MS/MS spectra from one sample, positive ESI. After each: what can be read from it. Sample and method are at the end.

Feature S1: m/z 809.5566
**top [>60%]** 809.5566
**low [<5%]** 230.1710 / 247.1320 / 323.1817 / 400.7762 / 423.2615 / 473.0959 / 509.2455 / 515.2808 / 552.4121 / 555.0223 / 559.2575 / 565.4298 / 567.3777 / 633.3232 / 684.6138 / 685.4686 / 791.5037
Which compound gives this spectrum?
Best ion formula, uncertain: C40H82NaO14+. Another ion of the same compound would help confirm this. Retention 432 s.

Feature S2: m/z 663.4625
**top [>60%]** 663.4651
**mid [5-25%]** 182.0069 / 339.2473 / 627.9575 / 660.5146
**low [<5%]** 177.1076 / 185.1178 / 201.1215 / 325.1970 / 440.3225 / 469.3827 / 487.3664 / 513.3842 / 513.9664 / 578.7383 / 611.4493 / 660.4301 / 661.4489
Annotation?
Best ion formula, uncertain: C33H68NaO11+. Another ion of the same compound would help confirm this. Retention 409 s.

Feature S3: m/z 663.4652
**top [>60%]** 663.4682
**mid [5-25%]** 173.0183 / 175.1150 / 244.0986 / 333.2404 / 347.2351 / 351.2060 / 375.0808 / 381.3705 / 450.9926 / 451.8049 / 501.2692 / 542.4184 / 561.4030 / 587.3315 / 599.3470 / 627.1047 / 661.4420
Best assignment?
Best ion formula, uncertain: C33H68NaO11+. Another ion of the same compound would help confirm this. Retention 415 s.

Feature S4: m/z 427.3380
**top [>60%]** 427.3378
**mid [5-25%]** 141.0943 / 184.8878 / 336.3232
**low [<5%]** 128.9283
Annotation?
Composition C23H48NaO5+; not identified further. Another ion of the same compound would help confirm this. Retention 464 s.

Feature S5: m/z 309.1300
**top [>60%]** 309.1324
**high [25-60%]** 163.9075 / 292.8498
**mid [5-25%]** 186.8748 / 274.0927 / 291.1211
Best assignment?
Composition C14H22NaO6+; not identified further. Another ion of the same compound would help confirm this. Retention 468 s.

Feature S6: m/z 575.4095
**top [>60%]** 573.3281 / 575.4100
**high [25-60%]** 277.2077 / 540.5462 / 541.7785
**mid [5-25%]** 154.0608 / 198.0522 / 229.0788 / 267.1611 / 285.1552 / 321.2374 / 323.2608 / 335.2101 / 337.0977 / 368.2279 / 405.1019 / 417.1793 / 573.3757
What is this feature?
Best ion formula, uncertain: C29H60NaO9+. Another ion of the same compound would help confirm this. Much of the strong signal is not assigned to this ion. Retention 415 s.

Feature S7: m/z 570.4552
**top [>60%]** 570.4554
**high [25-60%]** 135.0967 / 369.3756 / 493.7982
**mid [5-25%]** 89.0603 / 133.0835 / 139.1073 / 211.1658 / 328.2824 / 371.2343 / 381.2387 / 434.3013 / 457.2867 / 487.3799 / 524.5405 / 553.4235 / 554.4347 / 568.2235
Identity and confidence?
Best ion formula, uncertain: C29H64NO9+. A better scan would help confirm this. Much of the strong signal is not assigned to this ion. Retention 407 s.

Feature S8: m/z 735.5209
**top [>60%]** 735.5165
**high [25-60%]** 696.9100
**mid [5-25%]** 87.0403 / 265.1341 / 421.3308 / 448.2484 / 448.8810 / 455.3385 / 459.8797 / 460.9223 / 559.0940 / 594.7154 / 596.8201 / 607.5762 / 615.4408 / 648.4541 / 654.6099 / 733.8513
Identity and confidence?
Best ion formula, uncertain: C37H76NaO12+. Another ion of the same compound would help confirm this. Retention 455 s.

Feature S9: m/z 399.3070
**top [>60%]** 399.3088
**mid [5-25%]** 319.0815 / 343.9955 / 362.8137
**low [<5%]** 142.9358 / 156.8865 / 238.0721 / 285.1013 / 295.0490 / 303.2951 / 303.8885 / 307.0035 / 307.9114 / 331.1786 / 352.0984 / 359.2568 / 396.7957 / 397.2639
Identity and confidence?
Composition C21H44NaO5+; not identified further. Another ion of the same compound would help confirm this. Retention 423 s.

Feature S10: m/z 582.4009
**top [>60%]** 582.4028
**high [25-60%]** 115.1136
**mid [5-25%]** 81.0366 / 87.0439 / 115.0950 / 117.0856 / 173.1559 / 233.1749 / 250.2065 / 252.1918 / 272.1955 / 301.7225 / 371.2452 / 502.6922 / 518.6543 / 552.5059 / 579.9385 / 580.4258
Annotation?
Fragments with one fitting formula: 115.1136 C7H15O+, 87.0439 C4H7O2+. Retention 510 s.

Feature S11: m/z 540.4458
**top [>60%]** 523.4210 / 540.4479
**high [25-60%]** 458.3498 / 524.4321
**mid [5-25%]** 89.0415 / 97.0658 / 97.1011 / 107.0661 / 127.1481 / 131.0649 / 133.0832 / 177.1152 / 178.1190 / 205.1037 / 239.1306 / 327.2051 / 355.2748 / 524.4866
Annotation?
Best ion formula, uncertain: C28H62NO8+. A better scan would help confirm this. Retention 438 s.

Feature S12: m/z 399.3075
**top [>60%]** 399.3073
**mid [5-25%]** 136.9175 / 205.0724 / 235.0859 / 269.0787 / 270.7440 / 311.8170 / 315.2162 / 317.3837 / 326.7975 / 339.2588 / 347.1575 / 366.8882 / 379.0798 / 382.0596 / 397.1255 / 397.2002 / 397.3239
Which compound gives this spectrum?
Best ion formula, uncertain: C21H44NaO5+. Another ion of the same compound would help confirm this. Retention 406 s.

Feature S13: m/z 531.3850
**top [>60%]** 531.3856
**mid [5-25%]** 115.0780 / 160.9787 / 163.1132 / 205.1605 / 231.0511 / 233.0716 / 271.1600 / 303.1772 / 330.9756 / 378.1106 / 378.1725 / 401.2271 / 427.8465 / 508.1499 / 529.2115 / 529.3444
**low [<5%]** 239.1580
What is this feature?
Best ion formula, uncertain: C27H56NaO8+. Another ion of the same compound would help confirm this. Retention 420 s.

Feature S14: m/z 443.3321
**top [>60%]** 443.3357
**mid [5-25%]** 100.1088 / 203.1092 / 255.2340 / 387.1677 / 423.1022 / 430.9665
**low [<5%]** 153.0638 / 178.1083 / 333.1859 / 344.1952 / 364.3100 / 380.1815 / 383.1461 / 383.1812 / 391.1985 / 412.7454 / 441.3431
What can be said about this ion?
Best ion formula, uncertain: C23H48NaO6+. Another ion of the same compound would help confirm this. Retention 410 s.

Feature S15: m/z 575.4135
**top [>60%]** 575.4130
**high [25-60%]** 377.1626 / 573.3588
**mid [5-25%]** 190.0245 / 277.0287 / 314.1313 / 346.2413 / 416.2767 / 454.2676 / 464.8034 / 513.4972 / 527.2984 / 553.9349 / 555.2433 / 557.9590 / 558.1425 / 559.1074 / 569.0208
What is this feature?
Best ion formula, uncertain: C29H60NaO9+. Another ion of the same compound would help confirm this. Much of the strong signal is not assigned to this ion. Retention 414 s.

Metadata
Organism or sample type: Homo sapiens
Instrument: maXis
Time: Week 5
Method: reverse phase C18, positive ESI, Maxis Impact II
Clinical group: healthy
Material: skin swab, armpit
Study: Lululemon clothes study
Accession: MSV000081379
